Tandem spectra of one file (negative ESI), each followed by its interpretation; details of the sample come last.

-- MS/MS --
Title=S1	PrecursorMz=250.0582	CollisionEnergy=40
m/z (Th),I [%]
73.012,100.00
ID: Ion formula probably C9H16NO3S2-.

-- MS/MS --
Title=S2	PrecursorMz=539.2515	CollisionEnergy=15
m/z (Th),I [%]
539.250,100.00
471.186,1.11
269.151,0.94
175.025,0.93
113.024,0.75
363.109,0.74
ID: Precursor loses C5H8 to 471.186. C27H39O11-; most likely C27H40O11 as [M-H]-. No structure assigned.
Candidates for C27H40O11 [M-H]-, with the chance of each: Tetrahydroaldosterone-3-glucuronide, CC12CCC(OC3OC(C(=O)O)C(O)C(O)C3O)CC1CCC1C2C2CC3(C(O)O2)C(C(=O)CO)CCC13 0.29; CC12CCC(O)CC1CCC1C2C(=O)CC2(C)C1CCC2(O)C(=O)COC1OC(C(=O)O)C(O)C(O)C1O 0.07; other 0.64

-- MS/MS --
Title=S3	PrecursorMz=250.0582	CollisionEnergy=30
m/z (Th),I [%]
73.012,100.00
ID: Ion formula probably C9H16NO3S2-.

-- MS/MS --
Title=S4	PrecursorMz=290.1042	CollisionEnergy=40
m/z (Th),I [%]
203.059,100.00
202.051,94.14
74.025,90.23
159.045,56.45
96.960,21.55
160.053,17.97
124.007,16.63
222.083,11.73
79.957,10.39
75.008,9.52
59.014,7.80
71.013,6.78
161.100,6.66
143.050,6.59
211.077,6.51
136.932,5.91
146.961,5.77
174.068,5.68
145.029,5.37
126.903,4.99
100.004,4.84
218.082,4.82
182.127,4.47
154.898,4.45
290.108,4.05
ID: C15H16NO5-; most likely C15H17NO5 as [M-H]-. No structure assigned.
Candidates for C15H17NO5 [M-H]-, with the chance of each: COc1cc2c(cc1OC)CC(=O)N(CCC(=O)O)C=C2 0.42; other 0.58

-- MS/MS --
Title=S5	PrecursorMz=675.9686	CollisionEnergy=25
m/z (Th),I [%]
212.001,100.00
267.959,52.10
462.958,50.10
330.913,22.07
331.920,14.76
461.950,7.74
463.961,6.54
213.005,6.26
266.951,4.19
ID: Reads as inorganic or metal-containing ion.

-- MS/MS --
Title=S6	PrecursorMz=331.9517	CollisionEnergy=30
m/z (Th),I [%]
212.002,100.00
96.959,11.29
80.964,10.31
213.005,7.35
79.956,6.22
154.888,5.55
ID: Ranked ion formulas (unconfirmed): C12H5Cl2FNO5-, score 0.18.

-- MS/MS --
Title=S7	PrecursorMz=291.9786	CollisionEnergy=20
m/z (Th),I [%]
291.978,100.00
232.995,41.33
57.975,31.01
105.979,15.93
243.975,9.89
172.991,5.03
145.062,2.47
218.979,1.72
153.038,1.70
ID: Precursor loses CH4S to 243.975. Ranked ion formulas (unconfirmed): C12H7ClN3S2-, score 0.23; C8H6NO9S-, score 0.09.

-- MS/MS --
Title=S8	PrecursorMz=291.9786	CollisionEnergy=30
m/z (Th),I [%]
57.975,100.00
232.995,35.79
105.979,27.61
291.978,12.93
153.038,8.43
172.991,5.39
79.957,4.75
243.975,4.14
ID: Ranked ion formulas (unconfirmed): C12H7ClN3S2-, score 0.25; C8H6NO9S-, score 0.10.

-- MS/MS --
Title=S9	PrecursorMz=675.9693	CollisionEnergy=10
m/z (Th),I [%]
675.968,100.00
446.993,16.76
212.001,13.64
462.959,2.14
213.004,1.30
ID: Reads as inorganic or metal-containing ion. A better scan would help confirm this.

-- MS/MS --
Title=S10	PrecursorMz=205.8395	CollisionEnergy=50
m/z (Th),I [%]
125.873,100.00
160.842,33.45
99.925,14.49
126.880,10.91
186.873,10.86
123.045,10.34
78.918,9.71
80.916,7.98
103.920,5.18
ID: Reads as inorganic or metal-containing ion.

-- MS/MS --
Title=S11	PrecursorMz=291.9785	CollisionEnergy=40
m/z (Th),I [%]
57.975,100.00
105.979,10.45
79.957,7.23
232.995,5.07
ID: Ranked ion formulas (unconfirmed): C8H6NO9S-, score 0.69. The first would be C8H7NO9S as [M-H]-.

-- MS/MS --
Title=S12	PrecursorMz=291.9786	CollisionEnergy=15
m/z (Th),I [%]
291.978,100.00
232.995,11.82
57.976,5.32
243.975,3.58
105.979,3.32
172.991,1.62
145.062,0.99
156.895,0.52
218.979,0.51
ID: Precursor loses CH4S to 243.975. Ranked ion formulas (unconfirmed): C8H6NO9S-, score 0.64. The first would be C8H7NO9S as [M-H]-.

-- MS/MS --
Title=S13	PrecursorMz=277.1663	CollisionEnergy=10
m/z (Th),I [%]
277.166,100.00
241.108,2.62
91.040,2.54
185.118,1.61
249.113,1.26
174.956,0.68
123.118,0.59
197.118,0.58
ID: Ion formula probably C13H25O6-.

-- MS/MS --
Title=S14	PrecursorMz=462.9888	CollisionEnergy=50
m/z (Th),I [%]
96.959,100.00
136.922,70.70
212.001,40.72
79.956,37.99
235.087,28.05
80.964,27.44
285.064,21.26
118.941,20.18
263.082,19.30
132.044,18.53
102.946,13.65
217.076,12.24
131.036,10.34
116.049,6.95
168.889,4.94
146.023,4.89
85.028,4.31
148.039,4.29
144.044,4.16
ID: Reads as inorganic or metal-containing ion. A better scan would help confirm this.

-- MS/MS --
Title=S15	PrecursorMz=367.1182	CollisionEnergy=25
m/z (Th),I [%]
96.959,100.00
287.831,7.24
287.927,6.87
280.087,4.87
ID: Ranked ion formulas (unconfirmed): C13H23N2O8S-, score 0.08.

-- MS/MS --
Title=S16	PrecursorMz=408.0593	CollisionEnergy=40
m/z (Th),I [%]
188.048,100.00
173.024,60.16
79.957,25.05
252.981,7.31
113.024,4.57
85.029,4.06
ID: C18H18NO6S2-; most likely C18H19NO6S2 as [M-H]-. No structure assigned. Class: Organic sulfuric acids and derivatives.
Candidates for C18H19NO6S2 [M-H]-, with the chance of each: COc1ccc2c(OC(CCN)c3cccs3)cccc2c1OS(=O)(=O)O (in silico) 0.17; other 0.83

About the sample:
Study organism: Homo sapiens
Title: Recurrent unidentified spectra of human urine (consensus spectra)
